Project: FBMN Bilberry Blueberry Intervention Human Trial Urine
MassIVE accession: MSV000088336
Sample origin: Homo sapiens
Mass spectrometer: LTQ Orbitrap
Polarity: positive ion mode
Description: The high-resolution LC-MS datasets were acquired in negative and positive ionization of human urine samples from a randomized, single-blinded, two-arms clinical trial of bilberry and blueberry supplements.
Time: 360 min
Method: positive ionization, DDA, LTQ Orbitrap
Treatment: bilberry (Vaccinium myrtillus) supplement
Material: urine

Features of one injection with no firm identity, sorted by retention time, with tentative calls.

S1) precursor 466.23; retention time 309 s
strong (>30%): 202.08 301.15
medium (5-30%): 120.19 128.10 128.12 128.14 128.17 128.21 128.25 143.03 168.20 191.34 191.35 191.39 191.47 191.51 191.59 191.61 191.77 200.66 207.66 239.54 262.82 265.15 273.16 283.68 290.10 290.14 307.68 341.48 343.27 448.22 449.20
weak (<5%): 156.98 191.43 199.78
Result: Likely formula C21H31N5O7 ([M+H]+, ion C21H32N5O7+). A better scan would help confirm this.

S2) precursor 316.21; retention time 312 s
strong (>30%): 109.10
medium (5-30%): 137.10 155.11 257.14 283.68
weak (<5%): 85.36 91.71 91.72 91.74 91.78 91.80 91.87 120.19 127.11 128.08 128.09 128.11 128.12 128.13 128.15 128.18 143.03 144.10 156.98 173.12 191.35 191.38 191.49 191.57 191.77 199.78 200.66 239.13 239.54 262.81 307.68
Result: Ion formula C16H30NO5+; adduct and structure open. A better scan would help confirm this.

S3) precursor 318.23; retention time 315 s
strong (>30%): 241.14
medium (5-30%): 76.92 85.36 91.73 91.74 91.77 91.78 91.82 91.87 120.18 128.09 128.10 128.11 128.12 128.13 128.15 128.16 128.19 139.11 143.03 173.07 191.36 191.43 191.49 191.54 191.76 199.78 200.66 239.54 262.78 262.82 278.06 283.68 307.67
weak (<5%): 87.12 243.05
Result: Best ion formula, uncertain: C16H32NO5+. A better scan would help confirm this.

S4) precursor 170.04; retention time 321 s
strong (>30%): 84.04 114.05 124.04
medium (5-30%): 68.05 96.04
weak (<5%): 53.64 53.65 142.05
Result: Ion formula C7H8NO4+; adduct and structure open. A better scan would help confirm this.

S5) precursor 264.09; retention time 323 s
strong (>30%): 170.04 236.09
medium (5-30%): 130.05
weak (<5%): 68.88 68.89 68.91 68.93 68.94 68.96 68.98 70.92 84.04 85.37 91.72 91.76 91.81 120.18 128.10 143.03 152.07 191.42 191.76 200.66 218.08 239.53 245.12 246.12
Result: Best ion formula, uncertain: C13H14NO5+. A better scan would help confirm this.

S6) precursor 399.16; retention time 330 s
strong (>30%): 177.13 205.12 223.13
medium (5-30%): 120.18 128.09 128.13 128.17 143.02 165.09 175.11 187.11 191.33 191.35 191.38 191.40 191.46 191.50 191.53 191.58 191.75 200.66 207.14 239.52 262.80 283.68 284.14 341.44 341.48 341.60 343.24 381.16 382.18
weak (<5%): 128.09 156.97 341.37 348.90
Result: Best ion formula, uncertain: C19H27O9+. A better scan would help confirm this.

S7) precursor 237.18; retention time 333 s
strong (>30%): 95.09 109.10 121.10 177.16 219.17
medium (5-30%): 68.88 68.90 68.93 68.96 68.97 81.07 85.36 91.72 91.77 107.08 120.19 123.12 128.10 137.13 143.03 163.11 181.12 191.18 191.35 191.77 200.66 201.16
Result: A weak lead: FA 15:3, C15H24O2, [M+H]+. A better scan would help confirm this.

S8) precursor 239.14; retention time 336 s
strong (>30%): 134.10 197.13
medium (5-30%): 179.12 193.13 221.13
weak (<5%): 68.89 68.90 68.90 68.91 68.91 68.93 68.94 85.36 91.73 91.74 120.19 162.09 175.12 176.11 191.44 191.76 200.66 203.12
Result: Likely formula C12H18N2O3 ([M+H]+, ion C12H19N2O3+). A better scan would help confirm this.
Candidates for C12H18N2O3 [M+H]+, with the chance of each: CC(=O)NC(CCCCn1cccc1)C(=O)O (in silico) 16% | not listed 84%

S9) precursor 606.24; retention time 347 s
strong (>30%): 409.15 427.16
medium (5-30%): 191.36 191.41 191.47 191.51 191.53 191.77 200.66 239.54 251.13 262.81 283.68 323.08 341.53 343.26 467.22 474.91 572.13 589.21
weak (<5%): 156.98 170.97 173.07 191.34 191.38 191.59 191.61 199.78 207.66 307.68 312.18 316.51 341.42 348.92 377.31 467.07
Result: Likely formula C26H36O15 ([M+NH4]+, ion C26H40NO15+). A better scan would help confirm this.

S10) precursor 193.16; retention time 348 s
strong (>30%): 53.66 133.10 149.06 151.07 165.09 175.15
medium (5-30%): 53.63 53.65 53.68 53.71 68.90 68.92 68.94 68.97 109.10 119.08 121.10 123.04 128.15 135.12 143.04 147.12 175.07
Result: Ion formula C13H21O+; adduct and structure open. A better scan would help confirm this.

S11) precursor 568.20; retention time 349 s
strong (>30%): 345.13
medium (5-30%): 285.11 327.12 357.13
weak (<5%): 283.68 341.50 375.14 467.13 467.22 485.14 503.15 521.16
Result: Best ion formula, uncertain: C26H34NO13+. A better scan would help confirm this.

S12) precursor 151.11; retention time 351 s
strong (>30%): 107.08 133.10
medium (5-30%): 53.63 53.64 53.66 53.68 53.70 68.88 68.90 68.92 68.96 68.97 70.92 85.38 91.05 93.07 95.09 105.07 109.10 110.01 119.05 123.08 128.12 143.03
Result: Best ion formula, uncertain: C10H15O+. A better scan would help confirm this.

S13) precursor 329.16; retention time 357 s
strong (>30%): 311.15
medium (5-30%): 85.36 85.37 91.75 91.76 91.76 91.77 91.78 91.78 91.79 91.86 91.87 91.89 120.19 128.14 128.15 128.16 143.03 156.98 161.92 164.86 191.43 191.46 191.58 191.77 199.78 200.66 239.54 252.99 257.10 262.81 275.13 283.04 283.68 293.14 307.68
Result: Best ion formula, uncertain: C16H25O7+. A better scan would help confirm this.

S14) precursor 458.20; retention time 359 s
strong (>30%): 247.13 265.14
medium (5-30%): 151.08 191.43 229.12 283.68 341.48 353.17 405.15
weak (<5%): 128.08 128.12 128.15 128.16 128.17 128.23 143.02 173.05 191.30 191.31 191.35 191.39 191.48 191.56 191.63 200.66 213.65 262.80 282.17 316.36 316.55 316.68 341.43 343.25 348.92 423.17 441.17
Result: Best ion formula, uncertain: C21H32NO10+. A better scan would help confirm this.

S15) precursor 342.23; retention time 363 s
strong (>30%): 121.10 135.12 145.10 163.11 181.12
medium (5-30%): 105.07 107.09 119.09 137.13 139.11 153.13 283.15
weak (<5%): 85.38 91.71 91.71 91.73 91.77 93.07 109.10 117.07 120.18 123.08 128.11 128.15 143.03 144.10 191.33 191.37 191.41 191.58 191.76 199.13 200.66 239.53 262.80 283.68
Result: Best ion formula, uncertain: C18H32NO5+. A better scan would help confirm this.

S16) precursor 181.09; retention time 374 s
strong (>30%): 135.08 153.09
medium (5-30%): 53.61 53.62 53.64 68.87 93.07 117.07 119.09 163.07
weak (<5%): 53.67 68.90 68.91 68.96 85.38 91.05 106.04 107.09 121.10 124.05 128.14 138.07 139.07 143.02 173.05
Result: Ion formula C10H13O3+; adduct and structure open. A better scan would help confirm this.
